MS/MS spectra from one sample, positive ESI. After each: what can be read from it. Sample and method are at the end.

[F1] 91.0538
dominant (>70%): 50.015
major (30-70%): 61.005
minor (10-30%): 51.021, 52.017, 62.015, 63.021 [C5H3+ loss of C2H4]
trace (<10%): 74.012
ID: Composition C7H7+; not identified further. A better scan would help confirm this. (p = 0.96). Observed at 1.2 min.

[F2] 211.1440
dominant (>70%): 70.065 [C4H8N+]
minor (10-30%): 51.022 [C4H3+], 77.036
trace (<10%): 54.034, 55.017, 55.983, 57.057, 65.040, 66.046, 67.031, 67.056, 68.049 [C4H6N+], 71.070, 78.042, 80.050, 97.037, 97.076 [C5H9N2+], 109.039, 168.061
ID: [M+H]+ of C11H18N2O2; a weak lead is Cyclo(proline-leucine), CC(C)CC1NC(=O)C2CCCN2C1=O or something close to it. Class: Carboxylic acids and derivatives. (p = 0.51). Observed at 1.2 min.
Ranked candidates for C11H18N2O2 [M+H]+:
Cyclo(proline-leucine), CC(C)CC1NC(=O)C2CCCN2C1=O: 0.51
other: 0.49

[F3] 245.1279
dominant (>70%): 70.064 [C4H8N+]
major (30-70%): 77.039 [C6H5+]
minor (10-30%): 71.068, 103.053 [C8H7+]
trace (<10%): 53.040, 54.034, 65.039, 67.039, 68.048 [C4H6N+], 78.039, 91.053 [C7H7+], 117.063, 118.061, 127.049
ID: Likely cyclo(L-Phe-D-Pro), O=C1NC(Cc2ccccc2)C(=O)N2CCCC12 or a close isomer (C14H16N2O2, [M+H]+). (p = 0.71). Observed at 1.2 min.
Ranked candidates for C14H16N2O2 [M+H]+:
cyclo(L-Phe-D-Pro), O=C1NC(Cc2ccccc2)C(=O)N2CCCC12: 0.71
other: 0.29

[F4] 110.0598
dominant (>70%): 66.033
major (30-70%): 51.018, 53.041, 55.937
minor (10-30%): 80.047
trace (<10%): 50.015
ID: C6H8NO+; most likely C6H7NO as [M+H]+. No structure assigned. Some main peaks are unassigned, so the spectrum may be mixed. Observed at 1.2 min.

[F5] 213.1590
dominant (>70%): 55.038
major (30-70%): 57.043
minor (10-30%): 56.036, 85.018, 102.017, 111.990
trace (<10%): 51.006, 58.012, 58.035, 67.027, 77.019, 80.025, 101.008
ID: Best ion formula, uncertain: C11H21N2O2+. A better scan would help confirm this. Some main peaks are unassigned, so the spectrum may be mixed. Observed at 1.3 min.

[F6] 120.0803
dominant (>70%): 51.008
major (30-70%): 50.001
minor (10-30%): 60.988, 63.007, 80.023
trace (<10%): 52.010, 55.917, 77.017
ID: Composition C8H10N+; not identified further. A better scan would help confirm this. Some main peaks are unassigned, so the spectrum may be mixed. Observed at 1.3 min.

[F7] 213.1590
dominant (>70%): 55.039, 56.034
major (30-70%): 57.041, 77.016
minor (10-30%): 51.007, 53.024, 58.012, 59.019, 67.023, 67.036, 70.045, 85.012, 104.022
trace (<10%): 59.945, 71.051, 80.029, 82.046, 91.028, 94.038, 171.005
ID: Best ion formula, uncertain: C11H21N2O2+. A better scan would help confirm this. Some main peaks are unassigned, so the spectrum may be mixed. Observed at 1.3 min.

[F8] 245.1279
dominant (>70%): 70.065 [C4H8N+]
minor (10-30%): 65.037 [C5H5+], 77.038 [C6H5+], 84.081 [C5H10N+], 92.056, 98.049
trace (<10%): 51.025, 53.040 [C4H5+], 54.032, 57.023, 70.042, 71.068, 78.042, 80.047, 97.074, 102.043, 103.055 [C8H7+], 104.060, 128.050, 130.068, 143.072, 219.155
ID: [M+H]+ of C14H16N2O2; a weak lead is cyclo(L-Phe-D-Pro), O=C1NC(Cc2ccccc2)C(=O)N2CCCC12 or something close to it. (p = 0.67). Observed at 1.3 min.
Ranked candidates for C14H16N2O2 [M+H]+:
cyclo(L-Phe-D-Pro), O=C1NC(Cc2ccccc2)C(=O)N2CCCC12: 0.67
other: 0.33

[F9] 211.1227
dominant (>70%): 127.054 [C10H7+ loss of C4H8N2], 154.064 [C11H8N+ loss of C3H7N]
major (30-70%): 115.052, 128.053, 141.054
minor (10-30%): 65.036, 76.029, 77.038 [C6H5+], 89.039 [C7H5+], 101.037 [C8H5+], 102.043, 103.057, 113.036, 126.045, 129.063, 130.061, 140.048 [C10H6N+ loss of C4H9N], 181.075 [C12H9N2+ loss of C2H6]
trace (<10%): 67.030, 70.066 [C4H8N+], 72.936, 74.015, 90.035, 95.997, 114.046, 116.058, 117.056, 124.071, 130.077, 142.049, 153.051, 154.015, 155.064, 164.049, 165.053, 179.059
ID: C14H15N2+; most likely C14H14N2 as [M+H]+. No structure assigned. A better scan would help confirm this. (p = 0.72). Observed at 1.3 min.

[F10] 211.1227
dominant (>70%): 127.055 [C10H7+ loss of C4H8N2], 128.049 [C9H6N+ loss of C5H9N], 154.064 [C11H8N+ loss of C3H7N]
major (30-70%): 114.046, 115.053 [C9H7+ loss of C5H8N2], 129.061, 141.055, 153.047
minor (10-30%): 51.022 [C4H3+], 55.934, 70.066 [C4H8N+], 77.038 [C6H5+], 78.043, 89.034, 91.052, 102.030, 116.058, 126.046, 139.046, 140.047, 152.045, 155.060 [C10H7N2+ loss of C4H8], 165.054, 179.062, 181.076 [C12H9N2+ loss of C2H6]
trace (<10%): 54.032 [C3H4N+], 66.035 [C4H4N+], 80.046, 88.019, 88.032, 101.039 [C8H5+], 112.028, 113.039 [C9H5+ loss of C5H10N2], 116.042, 150.042, 156.073
ID: C14H15N2+; most likely C14H14N2 as [M+H]+. No structure assigned. (p = 0.89). Observed at 1.3 min.
Ranked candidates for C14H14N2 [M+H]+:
1-propyl-9H-pyrido[3,4-b]indole, CCCc1nccc2c1[nH]c1ccccc12: 0.41
other: 0.59

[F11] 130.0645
dominant (>70%): 51.010
major (30-70%): 50.002 [C3N+ loss of C6H8]
minor (10-30%): 75.004, 77.020
trace (<10%): 52.015, 60.991, 61.997, 63.006, 73.995, 76.000
ID: [M+H]+ of C9H7N, probably Quinoline, c1ccc2ncccc2c1. (p = 0.74). Observed at 1.3 min.
Ranked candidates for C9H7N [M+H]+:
Quinoline, c1ccc2ncccc2c1: 0.74
Isoquinoline, c1ccc2cnccc2c1: 0.06
other: 0.20

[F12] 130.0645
dominant (>70%): 51.010
minor (10-30%): 50.002 [C3N+ loss of C6H8], 73.996
trace (<10%): 52.013, 62.000, 63.007, 77.018
ID: [M+H]+ of C9H7N, probably Quinoline, c1ccc2ncccc2c1. (p = 0.74). Observed at 1.3 min.
Ranked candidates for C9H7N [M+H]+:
Quinoline, c1ccc2ncccc2c1: 0.74
Isoquinoline, c1ccc2cnccc2c1: 0.06
other: 0.20

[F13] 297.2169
dominant (>70%): 57.070 [C4H9+]
major (30-70%): 67.053 [C5H7+]
minor (10-30%): 55.053 [C4H7+], 56.049 [C3H6N+], 77.037 [C6H5+], 78.040, 82.062, 84.079 [C5H10N+], 94.067
trace (<10%): 51.021, 58.030 [C2H4NO+], 65.041, 70.067, 93.059, 95.046, 132.068, 139.050, 157.083
ID: Best ion formula, uncertain: C16H29N2O3+. Another ion of the same compound would help confirm this. (p = 0.64). Observed at 1.4 min.

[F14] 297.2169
dominant (>70%): 57.069 [C4H9+]
major (30-70%): 94.066 [C6H8N+]
minor (10-30%): 55.053 [C4H7+], 56.049 [C3H6N+], 65.040, 67.053 [C5H7+], 165.049
trace (<10%): 55.934, 56.960, 58.028 [C2H4NO+], 58.073, 60.043, 69.058, 71.044, 77.037 [C6H5+], 83.038, 83.060, 84.078, 85.080, 91.056, 112.071, 145.074, 209.085
ID: Best ion formula, uncertain: C16H29N2O3+. Another ion of the same compound would help confirm this. (p = 0.60). Observed at 1.4 min.

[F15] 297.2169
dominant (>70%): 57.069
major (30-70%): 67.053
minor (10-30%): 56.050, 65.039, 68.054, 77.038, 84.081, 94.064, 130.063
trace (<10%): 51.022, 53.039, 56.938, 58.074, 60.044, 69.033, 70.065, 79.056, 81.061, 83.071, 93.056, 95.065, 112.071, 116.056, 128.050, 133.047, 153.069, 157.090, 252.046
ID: Ranked ion formulas (unconfirmed): C16H29N2O3+ 0.57. Top candidate: [M+H]+ of C16H28N2O3. If C16H29N2O3+: assigned ions: 153.069 C12H9+, 128.050 C9H6N+, 94.064 C6H8N+, 84.081 C5H10N+, 77.038 C6H5+, 70.065 C4H8N+, 69.033 C4H5O+, 67.053 C5H7+, 65.039 C5H5+, 60.044 C2H6NO+, 57.069 C4H9+, 56.050 C3H6N+, 53.039 C4H5+, 51.022 C4H3+. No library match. Observed at 1.4 min.

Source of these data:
Organism: Antarctic bacteria
Instrument: Agilent QTOF
Medium: M2
Study: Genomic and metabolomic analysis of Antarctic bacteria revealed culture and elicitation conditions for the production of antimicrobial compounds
Keywords: Metabolome, Antarctic, Bacteria
